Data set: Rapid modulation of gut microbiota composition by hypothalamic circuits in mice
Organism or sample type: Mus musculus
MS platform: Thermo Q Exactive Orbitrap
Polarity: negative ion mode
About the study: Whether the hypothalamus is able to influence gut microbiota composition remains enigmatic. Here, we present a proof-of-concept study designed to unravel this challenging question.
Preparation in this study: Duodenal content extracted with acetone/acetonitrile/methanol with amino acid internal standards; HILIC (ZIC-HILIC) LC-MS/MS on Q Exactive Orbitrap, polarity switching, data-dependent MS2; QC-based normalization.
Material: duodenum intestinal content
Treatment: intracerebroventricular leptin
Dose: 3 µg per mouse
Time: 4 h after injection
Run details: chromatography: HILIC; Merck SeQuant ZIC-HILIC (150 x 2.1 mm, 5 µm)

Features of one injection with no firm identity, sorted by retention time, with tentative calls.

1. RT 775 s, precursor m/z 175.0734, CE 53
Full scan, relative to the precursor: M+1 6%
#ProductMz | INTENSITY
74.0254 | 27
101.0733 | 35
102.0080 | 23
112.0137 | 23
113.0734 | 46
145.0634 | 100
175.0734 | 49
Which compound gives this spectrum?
Mass differences fit CH2O to 145.0634, C2H2O3 to 101.0733.

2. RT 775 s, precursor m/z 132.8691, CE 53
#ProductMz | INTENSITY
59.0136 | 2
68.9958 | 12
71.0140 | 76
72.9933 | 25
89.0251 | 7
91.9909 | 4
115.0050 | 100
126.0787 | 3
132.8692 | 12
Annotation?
No confident match or formula. The spectrum may be mixed.

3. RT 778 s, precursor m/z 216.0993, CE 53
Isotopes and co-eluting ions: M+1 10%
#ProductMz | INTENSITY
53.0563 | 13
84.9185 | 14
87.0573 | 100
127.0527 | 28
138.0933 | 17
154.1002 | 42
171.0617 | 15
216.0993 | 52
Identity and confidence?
Composition C8H14N3O4-; not identified further. A better scan would help confirm this.

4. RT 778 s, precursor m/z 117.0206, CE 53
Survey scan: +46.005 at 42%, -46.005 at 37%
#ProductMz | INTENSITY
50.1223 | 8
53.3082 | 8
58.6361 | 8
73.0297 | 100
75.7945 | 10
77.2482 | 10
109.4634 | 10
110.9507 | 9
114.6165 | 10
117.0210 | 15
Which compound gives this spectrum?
Ion formula probably C5HN4-. This ion alone may not settle the call.

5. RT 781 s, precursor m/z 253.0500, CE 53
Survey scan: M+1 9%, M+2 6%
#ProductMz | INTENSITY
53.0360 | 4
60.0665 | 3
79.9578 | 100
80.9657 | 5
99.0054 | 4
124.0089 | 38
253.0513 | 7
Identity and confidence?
Probably not a sample metabolite as such: calcium adduct ion, CaC9H13N2O4-.

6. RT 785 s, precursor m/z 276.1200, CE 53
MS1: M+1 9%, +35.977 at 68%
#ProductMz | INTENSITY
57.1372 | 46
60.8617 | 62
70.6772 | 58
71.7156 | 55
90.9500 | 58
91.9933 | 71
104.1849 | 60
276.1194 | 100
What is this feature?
Ion formula probably C10H18N3O6-. A better scan would help confirm this. Much of the strong signal is not assigned to this ion.

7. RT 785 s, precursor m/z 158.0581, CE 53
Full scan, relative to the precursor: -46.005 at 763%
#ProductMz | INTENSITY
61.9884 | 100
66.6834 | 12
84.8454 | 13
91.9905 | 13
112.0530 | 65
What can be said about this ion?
Ion formula probably C3H13NO4P-.

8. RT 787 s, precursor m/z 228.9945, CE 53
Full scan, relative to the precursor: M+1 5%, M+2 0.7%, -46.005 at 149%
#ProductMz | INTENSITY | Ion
68.9959 | 100 | CF3-
112.9871 | 27 | 
182.9896 | 7 | C3HF6O2- (loss of CH2O2)
Annotation?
Ion formula probably C4H3F6O4-.

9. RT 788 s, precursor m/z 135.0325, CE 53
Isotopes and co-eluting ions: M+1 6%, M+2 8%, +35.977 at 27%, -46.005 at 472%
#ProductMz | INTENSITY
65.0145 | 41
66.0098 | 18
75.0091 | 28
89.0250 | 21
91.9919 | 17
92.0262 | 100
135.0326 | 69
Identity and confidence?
Mass differences fit HNCO to 92.0262.

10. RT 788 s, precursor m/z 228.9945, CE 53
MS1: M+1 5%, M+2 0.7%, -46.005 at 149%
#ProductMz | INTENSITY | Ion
68.9959 | 100 | CF3-
69.9992 | 42 | 
91.9918 | 15 | 
112.9871 | 13 | 
113.9903 | 12 | 
Annotation?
Ion formula probably C4H3F6O4-. A better scan would help confirm this.

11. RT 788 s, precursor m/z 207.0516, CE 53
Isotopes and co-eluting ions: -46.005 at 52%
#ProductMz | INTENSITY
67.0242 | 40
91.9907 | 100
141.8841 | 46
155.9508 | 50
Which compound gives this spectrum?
Ion formula probably C7H11O7-. A better scan would help confirm this. Much of the strong signal is not assigned to this ion.

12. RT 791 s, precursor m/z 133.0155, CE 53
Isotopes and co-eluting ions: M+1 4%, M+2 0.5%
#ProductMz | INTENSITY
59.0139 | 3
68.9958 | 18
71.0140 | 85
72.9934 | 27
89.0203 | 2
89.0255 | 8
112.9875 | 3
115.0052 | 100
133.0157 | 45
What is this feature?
Ion formula probably C5HN4O-. A better scan would help confirm this.

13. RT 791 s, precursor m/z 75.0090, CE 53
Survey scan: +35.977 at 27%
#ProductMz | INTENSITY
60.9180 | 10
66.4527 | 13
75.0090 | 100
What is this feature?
Composition C2H3O3-; not identified further. A better scan would help confirm this.

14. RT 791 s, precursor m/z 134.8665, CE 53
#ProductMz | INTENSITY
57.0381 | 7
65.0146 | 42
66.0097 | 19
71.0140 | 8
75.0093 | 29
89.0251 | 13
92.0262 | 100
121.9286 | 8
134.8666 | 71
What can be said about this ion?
Not annotated. The spectrum may be mixed.

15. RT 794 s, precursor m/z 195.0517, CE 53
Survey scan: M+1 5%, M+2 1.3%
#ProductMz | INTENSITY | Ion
59.0139 | 38 | C2H3O2-
71.0140 | 17 | C3H3O2-
72.9934 | 16 | C2HO3-
75.0091 | 100 | C2H3O3-
89.0247 | 7 | C3H5O3-
91.9918 | 17 | 
129.0207 | 15 | 
195.0520 | 47 | C6H11O7- precursor
Identity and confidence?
Tentatively Gluconic acid, O=C(O)C(O)C(O)C(O)C(O)CO or a related isomer (C6H12O7, [M-H]-).
Candidates for C6H12O7 [M-H]-, with the chance of each: Gluconic acid, O=C(O)C(O)C(O)C(O)C(O)CO 0.48; 6-(hydroxymethyl)oxane-2,2,3,4,5-pentol, OCC1OC(O)(O)C(O)C(O)C1O 0.06; 2-[(1R)-1,2-dihydroxyethoxy]-3,4-dihydroxybutanoic acid, O=C(O)C(OC(O)CO)C(O)CO 0.05; 2-hydroperoxy-6-(hydroxymethyl)oxane-3,4,5-triol, OCC1OC(OO)C(O)C(O)C1O 0.04; other 0.37

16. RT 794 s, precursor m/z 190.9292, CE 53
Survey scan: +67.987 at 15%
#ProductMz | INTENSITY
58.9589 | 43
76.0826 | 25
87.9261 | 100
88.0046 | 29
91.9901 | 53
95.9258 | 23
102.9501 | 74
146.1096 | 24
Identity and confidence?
Likely inorganic or metal-containing ion.

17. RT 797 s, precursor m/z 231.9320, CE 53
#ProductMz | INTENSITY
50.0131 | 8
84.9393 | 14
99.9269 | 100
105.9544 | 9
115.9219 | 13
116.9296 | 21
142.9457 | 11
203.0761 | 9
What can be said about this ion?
Likely inorganic or metal-containing ion.

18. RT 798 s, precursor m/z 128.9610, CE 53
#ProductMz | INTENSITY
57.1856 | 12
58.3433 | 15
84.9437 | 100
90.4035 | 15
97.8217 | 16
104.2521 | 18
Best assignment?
Likely inorganic or metal-containing ion. A better scan would help confirm this. The spectrum may be mixed.

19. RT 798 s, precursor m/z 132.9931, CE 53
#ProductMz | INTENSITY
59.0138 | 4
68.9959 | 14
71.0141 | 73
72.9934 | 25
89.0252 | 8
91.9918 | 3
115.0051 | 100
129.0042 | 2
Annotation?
By mass alone: 71.0141 C3H3O2-. The spectrum may be mixed.

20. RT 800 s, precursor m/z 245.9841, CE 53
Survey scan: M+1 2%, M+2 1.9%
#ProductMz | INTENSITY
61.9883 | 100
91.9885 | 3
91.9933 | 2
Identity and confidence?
Tentative formulas, best first: C4H9NO7PS-, score 0.32.

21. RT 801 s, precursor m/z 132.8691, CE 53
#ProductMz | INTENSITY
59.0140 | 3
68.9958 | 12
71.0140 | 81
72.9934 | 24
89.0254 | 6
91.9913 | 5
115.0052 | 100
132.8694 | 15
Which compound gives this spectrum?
Unknown. The spectrum may be mixed.

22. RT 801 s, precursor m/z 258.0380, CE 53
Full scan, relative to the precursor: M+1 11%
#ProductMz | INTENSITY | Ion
67.5294 | 4 | 
75.2898 | 4 | 
78.9594 | 100 | O3P-
91.9922 | 6 | 
93.2403 | 5 | 
100.8246 | 6 | 
149.2918 | 4 | 
204.3087 | 5 | 
221.5545 | 5 | 
241.7386 | 5 | 
Which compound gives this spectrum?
Ion formula probably C6H13NO8P-.
Candidates for C6H14NO8P [M-H]-, with the chance of each: Glucosamine-1P, NC1C(OP(=O)(O)O)OC(CO)C(O)C1O 0.34; other 0.66
